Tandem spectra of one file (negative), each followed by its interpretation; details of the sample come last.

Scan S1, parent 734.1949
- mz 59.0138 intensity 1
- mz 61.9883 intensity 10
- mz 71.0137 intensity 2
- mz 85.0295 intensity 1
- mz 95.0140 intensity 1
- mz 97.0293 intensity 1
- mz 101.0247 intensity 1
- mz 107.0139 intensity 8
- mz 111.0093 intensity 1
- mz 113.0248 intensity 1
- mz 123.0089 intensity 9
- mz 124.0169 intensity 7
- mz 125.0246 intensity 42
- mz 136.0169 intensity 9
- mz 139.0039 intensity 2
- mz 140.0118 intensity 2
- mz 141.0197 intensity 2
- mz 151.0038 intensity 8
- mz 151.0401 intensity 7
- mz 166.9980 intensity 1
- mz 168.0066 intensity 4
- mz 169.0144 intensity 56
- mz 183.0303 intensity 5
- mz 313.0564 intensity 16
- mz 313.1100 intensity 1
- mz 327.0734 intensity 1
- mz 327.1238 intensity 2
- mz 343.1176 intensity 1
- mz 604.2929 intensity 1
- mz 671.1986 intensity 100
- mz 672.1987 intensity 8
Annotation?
Tentative formulas, best first: C33H36NO18- (score 0.77, explains 96%). Assuming C33H36NO18-: fragment formulas: 313.0564 C13H13O9-, 183.0303 C8H7O5-, 169.0144 C7H5O5-, 151.0401 C8H7O3-, 125.0246 C6H5O3-. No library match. CE 27.5.

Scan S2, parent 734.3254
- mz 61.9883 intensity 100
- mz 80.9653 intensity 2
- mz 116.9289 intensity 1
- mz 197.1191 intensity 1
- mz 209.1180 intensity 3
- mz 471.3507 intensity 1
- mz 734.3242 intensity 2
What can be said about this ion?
Tentative formulas, best first: C34H56NO12S2- (score 0.57, explains 93%). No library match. CE 27.5.

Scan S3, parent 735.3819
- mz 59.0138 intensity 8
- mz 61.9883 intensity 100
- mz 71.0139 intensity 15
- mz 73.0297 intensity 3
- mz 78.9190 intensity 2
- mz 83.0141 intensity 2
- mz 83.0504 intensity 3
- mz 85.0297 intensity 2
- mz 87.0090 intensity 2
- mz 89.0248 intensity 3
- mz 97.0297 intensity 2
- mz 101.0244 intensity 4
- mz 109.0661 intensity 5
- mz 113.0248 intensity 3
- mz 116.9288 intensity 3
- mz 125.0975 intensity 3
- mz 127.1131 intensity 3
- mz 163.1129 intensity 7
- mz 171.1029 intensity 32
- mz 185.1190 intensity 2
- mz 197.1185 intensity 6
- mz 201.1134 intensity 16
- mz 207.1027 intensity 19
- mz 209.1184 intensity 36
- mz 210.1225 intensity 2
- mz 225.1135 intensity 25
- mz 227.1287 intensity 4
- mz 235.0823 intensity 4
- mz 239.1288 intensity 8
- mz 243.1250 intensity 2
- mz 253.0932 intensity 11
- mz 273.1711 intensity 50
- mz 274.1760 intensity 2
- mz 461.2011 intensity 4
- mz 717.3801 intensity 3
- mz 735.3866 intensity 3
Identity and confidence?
By mass alone: 171.1029 C9H15O3-, 163.1129 C11H15O-, 71.0139 C3H3O2-, 59.0138 C2H3O2-. Tentative formulas, best first: C36H55N4O12- (score 0.13, explains 100%). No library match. CE 27.5.

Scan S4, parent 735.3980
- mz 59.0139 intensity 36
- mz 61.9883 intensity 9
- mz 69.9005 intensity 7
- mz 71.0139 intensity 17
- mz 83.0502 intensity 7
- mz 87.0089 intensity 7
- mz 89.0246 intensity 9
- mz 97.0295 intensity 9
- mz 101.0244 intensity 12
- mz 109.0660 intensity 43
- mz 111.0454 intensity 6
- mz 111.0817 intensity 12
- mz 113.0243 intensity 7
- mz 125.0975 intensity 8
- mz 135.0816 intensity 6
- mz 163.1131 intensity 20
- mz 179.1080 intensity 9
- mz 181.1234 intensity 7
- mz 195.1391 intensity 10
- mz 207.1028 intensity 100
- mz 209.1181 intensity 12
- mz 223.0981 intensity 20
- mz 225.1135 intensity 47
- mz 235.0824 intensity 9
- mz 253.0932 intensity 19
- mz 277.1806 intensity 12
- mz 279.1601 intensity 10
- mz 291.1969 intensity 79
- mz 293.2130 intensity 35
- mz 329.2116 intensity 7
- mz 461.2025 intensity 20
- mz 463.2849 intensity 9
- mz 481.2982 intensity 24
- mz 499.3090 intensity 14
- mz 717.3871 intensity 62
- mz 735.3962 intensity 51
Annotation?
Mass differences fit H2O to 717.3871. Tentative formulas, best first: C39H59O13- (score 0.60, explains 100%). Top candidate: [M-H]- of C39H60O13. Assuming C39H59O13-: fragments: 717.3871 C39H57O12-, 499.3090 C30H43O6-, 481.2982 C30H41O5-, 463.2849 C30H39O4-, 461.2025 C21H33O11-, 329.2116 C21H29O3-, 293.2130 C18H29O3-, 291.1969 C18H27O3-, 279.1601 C16H23O4-, 277.1806 C17H25O3-, 253.0932 C9H17O8-, 235.0824 C9H15O7-, 225.1135 C12H17O4-, 223.0981 C12H15O4-, 209.1181 C12H17O3-, 207.1028 C12H15O3-, 195.1391 C12H19O2-, 181.1234 C11H17O2-, 179.1080 C11H15O2-, 163.1131 C11H15O-, 135.0816 C9H11O-, 125.0975 C8H13O-, 113.0243 C5H5O3-, 111.0817 C7H11O-, 111.0454 C6H7O2-, 109.0660 C7H9O-, 101.0244 C4H5O3-, 97.0295 C5H5O2-, 89.0246 C3H5O3-, 87.0089 C3H3O3-, 83.0502 C5H7O-, 71.0139 C3H3O2-, 59.0139 C2H3O2-. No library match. CE 27.5.

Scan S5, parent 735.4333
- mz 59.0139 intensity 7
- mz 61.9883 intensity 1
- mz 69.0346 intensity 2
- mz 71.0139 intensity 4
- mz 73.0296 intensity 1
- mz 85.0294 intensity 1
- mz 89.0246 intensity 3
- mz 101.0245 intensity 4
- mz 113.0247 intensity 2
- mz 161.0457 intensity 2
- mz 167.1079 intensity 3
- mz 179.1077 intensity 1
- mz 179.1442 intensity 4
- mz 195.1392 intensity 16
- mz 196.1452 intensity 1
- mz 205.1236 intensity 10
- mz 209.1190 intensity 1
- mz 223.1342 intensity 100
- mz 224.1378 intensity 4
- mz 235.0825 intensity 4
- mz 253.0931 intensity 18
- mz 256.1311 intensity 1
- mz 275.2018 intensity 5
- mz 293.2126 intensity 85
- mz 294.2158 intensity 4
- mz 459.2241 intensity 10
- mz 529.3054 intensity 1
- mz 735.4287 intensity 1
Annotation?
Ion formula probably C40H63O12-. CE 27.5.
Peak assignments: 59.0139 C2H3O2- | 71.0139 C3H3O2- | 195.1392 C12H19O2- | 205.1236 C13H17O2- | 223.1342 C13H19O3- | 253.0931 C9H17O8- | 275.2018 C18H27O2- | 293.2126 C18H29O3- | 459.2241 C22H35O10- | 735.4287 C40H63O12- (precursor)

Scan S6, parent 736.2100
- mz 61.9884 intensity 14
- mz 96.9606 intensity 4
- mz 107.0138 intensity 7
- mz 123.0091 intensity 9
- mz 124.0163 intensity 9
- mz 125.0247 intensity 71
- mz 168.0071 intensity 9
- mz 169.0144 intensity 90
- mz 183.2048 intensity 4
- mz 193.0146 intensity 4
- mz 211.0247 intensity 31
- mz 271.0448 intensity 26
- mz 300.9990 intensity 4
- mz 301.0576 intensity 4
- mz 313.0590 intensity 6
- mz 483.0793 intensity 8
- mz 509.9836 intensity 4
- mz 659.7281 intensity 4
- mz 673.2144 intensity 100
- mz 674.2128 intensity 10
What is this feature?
By mass alone: 125.0247 C6H5O3-. Formula: undetermined. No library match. CE 27.5.

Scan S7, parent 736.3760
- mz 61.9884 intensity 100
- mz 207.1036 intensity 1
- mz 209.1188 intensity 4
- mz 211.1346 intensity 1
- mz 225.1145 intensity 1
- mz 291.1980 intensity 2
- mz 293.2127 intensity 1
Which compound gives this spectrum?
Tentative formulas, best first: C34H58NO16- (score 0.88, explains 100%). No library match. CE 27.5.

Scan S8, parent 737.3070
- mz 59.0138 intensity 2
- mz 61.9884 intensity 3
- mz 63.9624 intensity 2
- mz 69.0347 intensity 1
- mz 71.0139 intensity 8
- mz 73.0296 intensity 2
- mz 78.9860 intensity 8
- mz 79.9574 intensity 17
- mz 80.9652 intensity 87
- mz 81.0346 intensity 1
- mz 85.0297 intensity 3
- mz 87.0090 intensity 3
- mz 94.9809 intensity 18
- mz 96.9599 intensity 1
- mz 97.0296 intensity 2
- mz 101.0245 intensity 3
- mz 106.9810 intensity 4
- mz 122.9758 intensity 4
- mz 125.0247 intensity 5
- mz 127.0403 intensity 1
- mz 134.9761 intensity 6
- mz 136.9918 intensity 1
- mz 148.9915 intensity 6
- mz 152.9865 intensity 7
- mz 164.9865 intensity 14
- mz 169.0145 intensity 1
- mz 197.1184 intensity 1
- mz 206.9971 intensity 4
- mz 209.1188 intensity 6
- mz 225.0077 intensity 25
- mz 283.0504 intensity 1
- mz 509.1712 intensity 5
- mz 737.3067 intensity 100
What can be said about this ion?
Ion formula probably C33H53O16S-. CE 27.5.
Peak assignments: 71.0139 C3H3O2- | 78.9860 CH3O2S- | 80.9652 HO3S- | 94.9809 CH3O3S- | 106.9810 C2H3O3S- | 122.9758 C2H3O4S- | 125.0247 C6H5O3- | 134.9761 C3H3O4S- | 148.9915 C4H5O4S- | 152.9865 C3H5O5S- | 164.9865 C4H5O5S- | 206.9971 C6H7O6S- | 209.1188 C12H17O3- | 225.0077 C6H9O7S- | 509.1712 C21H33O12S- | 737.3067 C33H53O16S- (precursor)

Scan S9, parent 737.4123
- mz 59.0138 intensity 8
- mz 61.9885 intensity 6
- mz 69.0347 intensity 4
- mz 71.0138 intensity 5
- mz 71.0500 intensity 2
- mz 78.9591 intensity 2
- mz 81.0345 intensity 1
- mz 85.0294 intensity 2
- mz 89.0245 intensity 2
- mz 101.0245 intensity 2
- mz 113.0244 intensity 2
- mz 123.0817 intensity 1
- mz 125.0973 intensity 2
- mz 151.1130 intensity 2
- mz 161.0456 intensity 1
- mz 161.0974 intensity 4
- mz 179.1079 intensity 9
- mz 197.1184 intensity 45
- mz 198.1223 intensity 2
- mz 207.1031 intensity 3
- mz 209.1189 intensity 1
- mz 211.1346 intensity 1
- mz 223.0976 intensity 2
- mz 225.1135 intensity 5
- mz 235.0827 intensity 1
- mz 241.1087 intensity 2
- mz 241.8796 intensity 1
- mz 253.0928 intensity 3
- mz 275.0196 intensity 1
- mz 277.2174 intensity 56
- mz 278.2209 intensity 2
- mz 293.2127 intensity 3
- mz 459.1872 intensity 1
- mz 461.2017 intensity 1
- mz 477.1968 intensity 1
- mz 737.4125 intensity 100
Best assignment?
Ion formula probably C39H61O13-. CE 27.5.
Peak assignments: 59.0138 C2H3O2- | 69.0347 C4H5O- | 71.0138 C3H3O2- | 85.0294 C4H5O2- | 101.0245 C4H5O3- | 151.1130 C10H15O- | 161.0974 C11H13O- | 179.1079 C11H15O2- | 197.1184 C11H17O3- | 207.1031 C12H15O3- | 225.1135 C12H17O4- | 241.1087 C12H17O5- | 253.0928 C9H17O8- | 277.2174 C18H29O2- | 293.2127 C18H29O3- | 737.4125 C39H61O13- (precursor)

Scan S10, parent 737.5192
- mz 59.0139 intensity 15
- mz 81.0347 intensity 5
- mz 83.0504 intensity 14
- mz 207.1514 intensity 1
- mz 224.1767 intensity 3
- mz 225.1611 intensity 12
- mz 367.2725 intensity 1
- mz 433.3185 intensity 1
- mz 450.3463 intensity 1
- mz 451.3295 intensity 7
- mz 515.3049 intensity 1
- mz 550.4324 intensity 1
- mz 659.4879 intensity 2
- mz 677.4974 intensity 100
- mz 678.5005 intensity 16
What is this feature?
Mass differences fit C2H4O2 to 677.4974. By mass alone: 83.0504 C5H7O-, 59.0139 C2H3O2-. Formula: undetermined. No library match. CE 27.5.

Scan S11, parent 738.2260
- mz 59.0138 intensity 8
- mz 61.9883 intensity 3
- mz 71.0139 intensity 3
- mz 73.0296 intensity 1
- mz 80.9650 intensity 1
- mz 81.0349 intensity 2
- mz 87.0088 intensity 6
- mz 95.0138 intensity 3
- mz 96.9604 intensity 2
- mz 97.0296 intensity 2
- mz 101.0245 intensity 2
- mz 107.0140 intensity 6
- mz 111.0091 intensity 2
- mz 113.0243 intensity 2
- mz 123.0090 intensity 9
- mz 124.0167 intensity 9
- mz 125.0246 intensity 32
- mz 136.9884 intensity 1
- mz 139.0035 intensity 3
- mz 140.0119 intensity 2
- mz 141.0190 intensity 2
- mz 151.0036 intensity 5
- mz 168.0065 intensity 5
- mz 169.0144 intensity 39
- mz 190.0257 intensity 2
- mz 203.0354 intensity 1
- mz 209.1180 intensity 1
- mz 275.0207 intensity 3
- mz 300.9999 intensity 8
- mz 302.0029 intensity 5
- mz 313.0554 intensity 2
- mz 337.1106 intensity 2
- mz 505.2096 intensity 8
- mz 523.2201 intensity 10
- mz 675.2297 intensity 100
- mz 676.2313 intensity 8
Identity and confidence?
By mass alone: 125.0246 C6H5O3-, 87.0088 C3H3O3-, 59.0138 C2H3O2-. Formula: undetermined. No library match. CE 27.5.

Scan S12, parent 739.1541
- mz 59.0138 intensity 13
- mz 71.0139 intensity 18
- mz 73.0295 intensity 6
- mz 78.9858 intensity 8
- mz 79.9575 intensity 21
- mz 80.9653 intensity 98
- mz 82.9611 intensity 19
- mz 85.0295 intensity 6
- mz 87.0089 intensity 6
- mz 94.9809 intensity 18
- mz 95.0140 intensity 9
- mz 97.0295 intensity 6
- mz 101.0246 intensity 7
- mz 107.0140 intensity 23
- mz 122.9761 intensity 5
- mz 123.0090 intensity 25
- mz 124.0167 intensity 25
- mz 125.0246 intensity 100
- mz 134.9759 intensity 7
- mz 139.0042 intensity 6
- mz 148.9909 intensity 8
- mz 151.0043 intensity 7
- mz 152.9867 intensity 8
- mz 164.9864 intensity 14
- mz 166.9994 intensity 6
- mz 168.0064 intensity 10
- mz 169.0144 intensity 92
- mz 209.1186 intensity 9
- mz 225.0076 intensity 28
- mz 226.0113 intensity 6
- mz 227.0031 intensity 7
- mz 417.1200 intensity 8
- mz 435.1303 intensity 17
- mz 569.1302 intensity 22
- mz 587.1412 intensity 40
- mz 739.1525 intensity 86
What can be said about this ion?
By mass alone: 125.0246 C6H5O3-, 101.0246 C4H5O3-, 97.0295 C5H5O2-, 95.0140 C5H3O2-, 87.0089 C3H3O3-, 85.0295 C4H5O2-, 73.0295 C3H5O2-, 71.0139 C3H3O2-, 59.0138 C2H3O2-. Formula: undetermined. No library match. CE 27.5.

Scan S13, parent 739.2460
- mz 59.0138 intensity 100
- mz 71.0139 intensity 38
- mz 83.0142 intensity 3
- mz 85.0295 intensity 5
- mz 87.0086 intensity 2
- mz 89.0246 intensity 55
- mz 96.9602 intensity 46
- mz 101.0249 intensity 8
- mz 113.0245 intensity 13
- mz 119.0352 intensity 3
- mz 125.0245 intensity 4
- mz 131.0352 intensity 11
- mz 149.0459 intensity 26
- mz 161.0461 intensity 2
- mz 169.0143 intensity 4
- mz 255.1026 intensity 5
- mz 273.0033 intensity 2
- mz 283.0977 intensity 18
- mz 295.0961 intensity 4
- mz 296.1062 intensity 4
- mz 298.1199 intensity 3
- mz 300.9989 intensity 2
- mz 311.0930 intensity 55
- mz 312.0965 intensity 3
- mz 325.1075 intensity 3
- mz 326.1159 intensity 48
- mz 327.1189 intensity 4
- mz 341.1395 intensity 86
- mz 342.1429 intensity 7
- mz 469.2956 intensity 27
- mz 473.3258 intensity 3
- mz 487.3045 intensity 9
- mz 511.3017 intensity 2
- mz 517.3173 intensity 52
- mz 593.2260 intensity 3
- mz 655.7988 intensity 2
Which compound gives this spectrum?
Ion formula probably C34H43O18-. CE 27.5.
Peak assignments: 59.0138 C2H3O2- | 71.0139 C3H3O2- | 85.0295 C4H5O2- | 89.0246 C3H5O3- | 101.0249 C4H5O3- | 113.0245 C5H5O3- | 125.0245 C6H5O3- | 131.0352 C5H7O4- | 149.0459 C5H9O5- | 255.1026 C16H15O3- | 283.0977 C17H15O4- | 311.0930 C18H15O5- | 326.1159 C19H18O5-• | 341.1395 C20H21O5-

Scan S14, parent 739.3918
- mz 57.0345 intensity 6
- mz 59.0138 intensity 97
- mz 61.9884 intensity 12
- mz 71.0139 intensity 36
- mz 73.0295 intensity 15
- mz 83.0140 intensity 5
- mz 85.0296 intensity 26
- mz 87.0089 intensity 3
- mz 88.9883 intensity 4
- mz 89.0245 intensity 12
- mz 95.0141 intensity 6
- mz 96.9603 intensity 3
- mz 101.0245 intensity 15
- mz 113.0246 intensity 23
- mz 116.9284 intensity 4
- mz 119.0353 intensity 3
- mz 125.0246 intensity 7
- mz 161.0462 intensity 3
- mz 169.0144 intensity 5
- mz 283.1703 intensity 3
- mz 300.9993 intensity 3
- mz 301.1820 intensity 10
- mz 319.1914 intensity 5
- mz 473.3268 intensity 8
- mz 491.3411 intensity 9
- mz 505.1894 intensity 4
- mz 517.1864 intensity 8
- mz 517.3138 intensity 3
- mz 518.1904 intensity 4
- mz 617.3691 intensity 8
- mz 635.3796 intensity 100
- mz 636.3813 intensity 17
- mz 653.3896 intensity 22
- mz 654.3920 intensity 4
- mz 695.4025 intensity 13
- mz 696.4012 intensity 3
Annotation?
Ion formula probably C38H59O14-. CE 27.5.
Peak assignments: 57.0345 C3H5O- | 59.0138 C2H3O2- | 71.0139 C3H3O2- | 73.0295 C3H5O2- | 83.0140 C4H3O2- | 85.0296 C4H5O2- | 89.0245 C3H5O3- | 95.0141 C5H3O2- | 101.0245 C4H5O3- | 113.0246 C5H5O3- | 125.0246 C6H5O3- | 169.0144 C7H5O5- | 301.1820 C19H25O3- | 319.1914 C19H27O4- | 473.3268 C29H45O5- | 617.3691 C35H53O9- (C3H6O5 lost) | 635.3796 C35H55O10- (C3H4O4 lost) | 653.3896 C35H57O11- (C3H2O3 lost) | 695.4025 C37H59O12- (CO2 lost)

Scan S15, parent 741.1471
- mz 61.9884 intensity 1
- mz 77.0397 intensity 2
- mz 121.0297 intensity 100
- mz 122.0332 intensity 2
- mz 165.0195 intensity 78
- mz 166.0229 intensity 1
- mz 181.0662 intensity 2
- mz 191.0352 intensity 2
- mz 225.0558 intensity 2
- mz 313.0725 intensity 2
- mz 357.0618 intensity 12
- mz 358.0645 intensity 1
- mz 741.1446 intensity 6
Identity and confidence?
[M-H]- of C38H30O16; best candidate, uncertain: O=C(O)c1ccc(C(=O)OCCOC(=O)c2ccc(C(=O)OCCOC(=O)c3ccc(C(=O)OCCOC(=O)c4ccc(C(=O)O)cc4)cc3)cc2)cc1. CE 27.5.
Peak assignments: 121.0297 C7H5O2- | 165.0195 C8H5O4- | 357.0618 C18H13O8- | 741.1446 C38H29O16- (precursor)
Candidates for C38H30O16 [M-H]-, with the chance of each: 0.56 O=C(O)c1ccc(C(=O)OCCOC(=O)c2ccc(C(=O)OCCOC(=O)c3ccc(C(=O)OCCOC(=O)c4ccc(C(=O)O)cc4)cc3)cc2)cc1 | 0.03 O=C(O)c1cccc(C(=O)OCCOC(=O)c2cccc(C(=O)OCCOC(=O)c3cccc(C(=O)OCCOC(=O)c4cccc(C(=O)O)c4)c3)c2)c1 (in silico) | 0.41 other

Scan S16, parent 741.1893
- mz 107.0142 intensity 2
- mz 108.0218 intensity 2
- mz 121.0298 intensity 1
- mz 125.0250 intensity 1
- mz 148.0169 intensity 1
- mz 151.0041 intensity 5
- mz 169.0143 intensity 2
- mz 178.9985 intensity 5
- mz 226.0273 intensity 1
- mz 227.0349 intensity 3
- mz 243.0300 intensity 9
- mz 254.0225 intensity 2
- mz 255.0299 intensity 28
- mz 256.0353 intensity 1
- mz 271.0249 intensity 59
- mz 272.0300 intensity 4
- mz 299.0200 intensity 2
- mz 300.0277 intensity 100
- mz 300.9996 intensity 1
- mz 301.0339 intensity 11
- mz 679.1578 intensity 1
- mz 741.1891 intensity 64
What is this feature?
Tentatively CC1OC(OCC2OC(Oc3c(-c4ccc(O)c(O)c4)oc4cc(O)cc(O)c4c3=O)C(OC3OCC(O)(CO)C3O)C(O)C2O)C(O)C(O)C1O or a related isomer (C32H38O20, [M-H]-). CE 27.5.
Peak assignments: 243.0300 C13H7O5- | 300.0277 C15H8O7-• | 741.1891 C32H37O20- (precursor)
Candidates for C32H38O20 [M-H]-, with the chance of each: 0.20 CC1OC(OCC2OC(Oc3c(-c4ccc(O)c(O)c4)oc4cc(O)cc(O)c4c3=O)C(OC3OCC(O)(CO)C3O)C(O)C2O)C(O)C(O)C1O | 0.05 Helicianeoide B, CC1OC(Oc2c(-c3ccc(O)c(O)c3)oc3cc(O)cc(O)c3c2=O)C(OC2OC(COC3OCC(O)C(O)C3O)C(O)C(O)C2O)C(O)C1O | 0.05 quercetin 3-(2G-xylosylrutinoside), CC1OC(OCC2OC(Oc3c(-c4ccc(O)c(O)c4)oc4cc(O)cc(O)c4c3=O)C(OC3OCC(O)C(O)C3O)C(O)C2O)C(O)C(O)C1O | 0.70 other

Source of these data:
Source given for the study: Stachyurus yunnanensis
MS platform: Q Exactive
Study: Reference metabolome of Stachyurus yunnanensis, several tissues, redundant spectra removed
